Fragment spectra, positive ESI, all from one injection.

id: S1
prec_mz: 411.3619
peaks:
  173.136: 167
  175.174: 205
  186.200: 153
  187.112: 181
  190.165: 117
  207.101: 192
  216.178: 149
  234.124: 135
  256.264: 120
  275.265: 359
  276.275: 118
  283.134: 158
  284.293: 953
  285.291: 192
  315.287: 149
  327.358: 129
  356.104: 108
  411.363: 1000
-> Ion formula probably C29H47O+. A better scan would help confirm this. Much of the strong signal is not assigned to this ion. RT 634 s.

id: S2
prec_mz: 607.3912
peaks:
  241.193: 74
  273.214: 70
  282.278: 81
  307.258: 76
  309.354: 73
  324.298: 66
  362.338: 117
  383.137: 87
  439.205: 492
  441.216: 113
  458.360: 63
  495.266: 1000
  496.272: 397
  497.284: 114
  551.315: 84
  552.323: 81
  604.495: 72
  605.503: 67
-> Ion formula probably C38H56O4P+. RT 636 s.
Annotated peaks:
m/z 439.205 C26H32O4P+
m/z 495.266 C30H40O4P+
m/z 496.272 C30H41O4P+•

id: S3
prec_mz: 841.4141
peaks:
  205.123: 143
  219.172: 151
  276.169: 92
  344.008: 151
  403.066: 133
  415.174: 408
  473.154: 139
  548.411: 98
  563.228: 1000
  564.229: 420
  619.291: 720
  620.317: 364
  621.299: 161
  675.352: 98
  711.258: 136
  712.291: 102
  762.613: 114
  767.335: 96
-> [M+H]+ of C49H60O12; best candidate, uncertain: CC(C)(C)c1cc(CCC(=O)OCC(COC(=O)CCc2ccc(O)cc2)(COC(=O)CCc2ccc(O)cc2)COC(=O)CCc2ccc(O)cc2)cc(C(C)(C)C)c1O. Likely class: Carboxylic acids and derivatives. A better scan would help confirm this. RT 645 s.
Annotated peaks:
m/z 205.123 C13H17O2+
m/z 403.066 C19H15O10+
m/z 415.174 C23H27O7+
m/z 563.228 C32H35O9+
m/z 619.291 C36H43O9+
m/z 620.317 C33H48O11+•
m/z 675.352 C40H51O9+
m/z 712.291 C41H44O11+•
Possible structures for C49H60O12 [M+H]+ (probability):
CC(C)(C)c1cc(CCC(=O)OCC(COC(=O)CCc2ccc(O)cc2)(COC(=O)CCc2ccc(O)cc2)COC(=O)CCc2ccc(O)cc2)cc(C(C)(C)C)c1O: 0.59
not listed: 0.41

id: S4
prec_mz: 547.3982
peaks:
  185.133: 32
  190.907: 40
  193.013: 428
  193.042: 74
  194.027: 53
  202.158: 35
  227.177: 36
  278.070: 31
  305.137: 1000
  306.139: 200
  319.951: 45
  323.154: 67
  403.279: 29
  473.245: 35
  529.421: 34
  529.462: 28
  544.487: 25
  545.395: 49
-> Tentatively Tris(2-ethylhexyl)trimellitate, CCCCC(CC)COC(=O)c1ccc(C(=O)OCC(CC)CCCC)c(C(=O)OCC(CC)CCCC)c1 or a related isomer (C33H54O6, [M+H]+). Likely class: Benzene and substituted derivatives. A better scan would help confirm this. RT 649 s.
Annotated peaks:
m/z 193.013 C9H5O5+
m/z 305.137 C17H21O5+
Possible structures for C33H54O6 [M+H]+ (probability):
Tris(2-ethylhexyl)trimellitate, CCCCC(CC)COC(=O)c1ccc(C(=O)OCC(CC)CCCC)c(C(=O)OCC(CC)CCCC)c1: 0.36
trioctyl benzene-1,2,4-tricarboxylate, CCCCCCCCOC(=O)c1ccc(C(=O)OCCCCCCCC)c(C(=O)OCCCCCCCC)c1: 0.23
not listed: 0.41

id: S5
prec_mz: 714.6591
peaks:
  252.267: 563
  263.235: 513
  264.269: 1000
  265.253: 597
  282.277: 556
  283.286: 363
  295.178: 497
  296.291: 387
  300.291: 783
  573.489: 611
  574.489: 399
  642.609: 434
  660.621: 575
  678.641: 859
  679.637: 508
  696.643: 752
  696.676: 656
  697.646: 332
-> The ion is C43H88NO6+. A better scan would help confirm this. RT 656 s.

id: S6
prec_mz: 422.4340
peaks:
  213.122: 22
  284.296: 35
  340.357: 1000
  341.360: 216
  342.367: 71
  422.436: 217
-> Ion formula probably C28H56NO+. A better scan would help confirm this. RT 648 s.
Annotated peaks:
m/z 340.357 C22H46NO+
m/z 422.436 C28H56NO+ (precursor)
Possible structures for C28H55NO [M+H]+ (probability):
N-cyclohexyldocosanamide, CCCCCCCCCCCCCCCCCCCCCC(=O)NC1CCCCC1: 0.27
not listed: 0.73

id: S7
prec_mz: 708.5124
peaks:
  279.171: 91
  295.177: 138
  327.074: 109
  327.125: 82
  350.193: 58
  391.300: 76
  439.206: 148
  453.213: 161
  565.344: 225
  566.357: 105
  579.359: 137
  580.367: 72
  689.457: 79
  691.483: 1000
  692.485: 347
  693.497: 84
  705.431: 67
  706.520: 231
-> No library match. Tentative formulas, best first: C37H71N3NaO8+, score 0.11. RT 637 s.

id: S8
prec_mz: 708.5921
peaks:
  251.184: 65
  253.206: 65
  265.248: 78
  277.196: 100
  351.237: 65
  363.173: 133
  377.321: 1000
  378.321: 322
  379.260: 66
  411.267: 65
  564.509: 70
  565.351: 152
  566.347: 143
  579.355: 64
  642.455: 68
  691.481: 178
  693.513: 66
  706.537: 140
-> Ion formula probably C46H78NO4+. A better scan would help confirm this. RT 625 s.

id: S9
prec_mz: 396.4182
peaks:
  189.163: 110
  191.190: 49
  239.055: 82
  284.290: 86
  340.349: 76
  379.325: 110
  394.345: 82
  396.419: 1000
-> The ion is C26H54NO+. A better scan would help confirm this. RT 647 s.

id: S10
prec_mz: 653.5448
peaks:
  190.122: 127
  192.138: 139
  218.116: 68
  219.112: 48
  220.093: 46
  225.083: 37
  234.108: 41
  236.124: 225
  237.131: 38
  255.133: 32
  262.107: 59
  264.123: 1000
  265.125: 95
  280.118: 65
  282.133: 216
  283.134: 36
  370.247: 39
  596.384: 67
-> Ion formula probably C38H73N2O6+. Another ion of the same compound would help confirm this. RT 631 s.
Annotated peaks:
m/z 190.122 C12H16NO+
m/z 192.138 C12H18NO+
m/z 218.116 C13H16NO2+
m/z 219.112 C12H15N2O2+
m/z 262.107 C14H16NO4+
m/z 264.123 C14H18NO4+
m/z 280.118 C14H18NO5+
m/z 282.133 C14H20NO5+

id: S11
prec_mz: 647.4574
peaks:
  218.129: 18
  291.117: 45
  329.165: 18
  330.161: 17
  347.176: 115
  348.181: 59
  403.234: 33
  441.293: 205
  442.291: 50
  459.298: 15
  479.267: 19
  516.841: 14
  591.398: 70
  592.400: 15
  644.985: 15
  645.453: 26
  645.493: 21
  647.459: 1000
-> Tentatively Irgafos 168, CC(C)(C)c1ccc(OP(Oc2ccc(C(C)(C)C)cc2C(C)(C)C)Oc2ccc(C(C)(C)C)cc2C(C)(C)C)c(C(C)(C)C)c1 or a related isomer (C42H63O3P, [M+H]+). A better scan would help confirm this. RT 655 s.
Annotated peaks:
m/z 291.117 C23H15+
m/z 347.176 C20H28O3P+
m/z 591.398 C38H56O3P+
Possible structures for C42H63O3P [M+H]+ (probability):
Irgafos 168, CC(C)(C)c1ccc(OP(Oc2ccc(C(C)(C)C)cc2C(C)(C)C)Oc2ccc(C(C)(C)C)cc2C(C)(C)C)c(C(C)(C)C)c1: 0.40
CC(C)(C)C1=CC(C(C)(C)C)C(OP(Oc2ccc(C(C)(C)C)cc2C(C)(C)C)Oc2ccc(C(C)(C)C)cc2C(C)(C)C)=C=C1: 0.03
not listed: 0.57

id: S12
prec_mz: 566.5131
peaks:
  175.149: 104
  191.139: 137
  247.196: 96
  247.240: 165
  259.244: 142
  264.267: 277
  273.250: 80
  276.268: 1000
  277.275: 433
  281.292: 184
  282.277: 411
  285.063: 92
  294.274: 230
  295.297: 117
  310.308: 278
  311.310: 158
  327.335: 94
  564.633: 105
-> Tentatively the lipid Cer 35:2;O3 (C35H67NO4, [M+H]+). RT 622 s.

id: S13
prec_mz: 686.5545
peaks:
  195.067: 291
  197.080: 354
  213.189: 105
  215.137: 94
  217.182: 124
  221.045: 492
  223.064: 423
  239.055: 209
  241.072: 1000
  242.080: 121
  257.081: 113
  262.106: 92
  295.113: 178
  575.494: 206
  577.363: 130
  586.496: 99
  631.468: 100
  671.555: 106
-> Ion formula probably C39H76NO8+. RT 658 s.

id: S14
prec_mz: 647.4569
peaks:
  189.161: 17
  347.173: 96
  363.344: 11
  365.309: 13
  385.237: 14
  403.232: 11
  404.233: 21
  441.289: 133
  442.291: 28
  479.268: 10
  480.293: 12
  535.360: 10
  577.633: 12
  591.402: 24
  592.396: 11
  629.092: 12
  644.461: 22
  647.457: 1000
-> Ion formula probably C42H64O3P+. A better scan would help confirm this. RT 654 s.

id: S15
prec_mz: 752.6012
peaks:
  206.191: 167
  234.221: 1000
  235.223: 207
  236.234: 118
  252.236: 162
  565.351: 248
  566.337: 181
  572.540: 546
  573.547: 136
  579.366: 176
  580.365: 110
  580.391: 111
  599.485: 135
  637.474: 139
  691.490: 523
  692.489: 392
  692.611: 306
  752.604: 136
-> Ion formula probably C44H82NO8+. Much of the strong signal is not assigned to this ion. RT 643 s.

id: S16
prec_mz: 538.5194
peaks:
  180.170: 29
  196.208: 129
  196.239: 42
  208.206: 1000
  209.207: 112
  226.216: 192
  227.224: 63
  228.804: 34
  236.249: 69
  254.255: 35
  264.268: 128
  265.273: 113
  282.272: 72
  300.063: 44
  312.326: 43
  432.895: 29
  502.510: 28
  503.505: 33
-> Tentatively the lipid Cer 34:1;O2 (C34H67NO3, [M+H]+). A better scan would help confirm this. RT 651 s.
Annotated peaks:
m/z 208.206 C14H26N+
m/z 226.216 C14H28NO+
m/z 264.268 C18H34N+
m/z 312.326 C20H42NO+

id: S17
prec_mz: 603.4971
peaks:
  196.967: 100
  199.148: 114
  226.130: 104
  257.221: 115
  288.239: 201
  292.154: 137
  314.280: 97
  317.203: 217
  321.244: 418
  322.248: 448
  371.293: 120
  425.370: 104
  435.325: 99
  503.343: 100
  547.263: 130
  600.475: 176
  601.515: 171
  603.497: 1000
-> Ion formula probably C38H67O5+. RT 625 s.

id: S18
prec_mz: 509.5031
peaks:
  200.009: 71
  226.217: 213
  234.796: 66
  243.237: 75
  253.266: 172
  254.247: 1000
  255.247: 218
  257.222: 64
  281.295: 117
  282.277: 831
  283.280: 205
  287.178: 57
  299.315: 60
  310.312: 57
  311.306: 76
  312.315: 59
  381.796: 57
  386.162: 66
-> The ion is C32H65N2O2+. A better scan would help confirm this. RT 635 s.

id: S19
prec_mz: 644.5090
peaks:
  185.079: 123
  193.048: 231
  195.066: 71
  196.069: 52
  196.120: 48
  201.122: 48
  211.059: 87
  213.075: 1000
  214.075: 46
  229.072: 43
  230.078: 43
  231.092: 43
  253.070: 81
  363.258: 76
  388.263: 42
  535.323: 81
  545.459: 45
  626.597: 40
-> Ion formula probably C36H70NO8+. A better scan would help confirm this. RT 620 s.
Annotated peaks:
m/z 195.066 C10H11O4+
m/z 211.059 C10H11O5+
m/z 213.075 C10H13O5+
m/z 229.072 C10H13O6+
m/z 253.070 C12H13O6+

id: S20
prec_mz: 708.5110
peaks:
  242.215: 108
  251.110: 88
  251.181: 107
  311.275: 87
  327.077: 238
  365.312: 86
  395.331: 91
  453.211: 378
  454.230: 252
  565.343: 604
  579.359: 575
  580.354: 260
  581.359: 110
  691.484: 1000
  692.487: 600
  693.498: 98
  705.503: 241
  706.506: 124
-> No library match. No formula scored well. Neutral losses: NH3 to 691.484. RT 657 s.

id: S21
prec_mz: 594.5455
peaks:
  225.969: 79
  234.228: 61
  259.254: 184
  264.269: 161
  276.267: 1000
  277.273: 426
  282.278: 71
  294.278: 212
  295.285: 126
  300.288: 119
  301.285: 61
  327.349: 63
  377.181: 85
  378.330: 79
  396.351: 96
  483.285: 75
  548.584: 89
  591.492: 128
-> The ion is C37H72NO4+. RT 656 s.

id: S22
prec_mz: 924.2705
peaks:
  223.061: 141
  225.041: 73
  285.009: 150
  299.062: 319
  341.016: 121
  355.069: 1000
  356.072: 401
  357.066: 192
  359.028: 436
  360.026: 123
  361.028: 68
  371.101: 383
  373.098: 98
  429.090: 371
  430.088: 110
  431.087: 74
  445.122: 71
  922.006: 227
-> Reads as siloxane background ion. RT 656 s.

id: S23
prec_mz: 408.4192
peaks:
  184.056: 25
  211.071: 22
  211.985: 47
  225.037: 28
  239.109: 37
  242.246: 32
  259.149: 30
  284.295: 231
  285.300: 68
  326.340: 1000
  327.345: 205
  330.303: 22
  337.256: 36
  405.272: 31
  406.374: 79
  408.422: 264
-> Ion formula probably C27H54NO+. A better scan would help confirm this. RT 631 s.
Annotated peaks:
m/z 284.295 C18H38NO+
m/z 326.340 C21H44NO+
m/z 408.422 C27H54NO+ (precursor)

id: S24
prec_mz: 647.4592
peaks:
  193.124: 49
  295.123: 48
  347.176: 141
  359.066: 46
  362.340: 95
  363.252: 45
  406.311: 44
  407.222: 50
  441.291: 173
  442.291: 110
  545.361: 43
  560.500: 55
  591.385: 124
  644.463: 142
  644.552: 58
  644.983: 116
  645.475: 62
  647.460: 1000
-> The ion is C42H64O3P+. A better scan would help confirm this. RT 651 s.

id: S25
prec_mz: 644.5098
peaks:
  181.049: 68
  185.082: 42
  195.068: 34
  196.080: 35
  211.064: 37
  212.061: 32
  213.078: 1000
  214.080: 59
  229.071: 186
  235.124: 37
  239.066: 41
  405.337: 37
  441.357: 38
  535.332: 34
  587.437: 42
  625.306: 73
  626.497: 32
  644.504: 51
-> Tentatively the lipid HexCer 30:1;O2 (C36H69NO8, [M+H]+). A better scan would help confirm this. RT 618 s.
Annotated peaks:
m/z 181.049 C9H9O4+
m/z 213.078 C13H11NO2+•
m/z 229.071 C10H13O6+
m/z 644.504 C36H70NO8+ (precursor)

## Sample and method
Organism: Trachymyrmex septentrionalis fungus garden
Acquired on: maXis
Method: C18 reversed phase, ESI, maXis Q-TOF
Material: fungus garden
Extract: dichloromethane/methanol
Study: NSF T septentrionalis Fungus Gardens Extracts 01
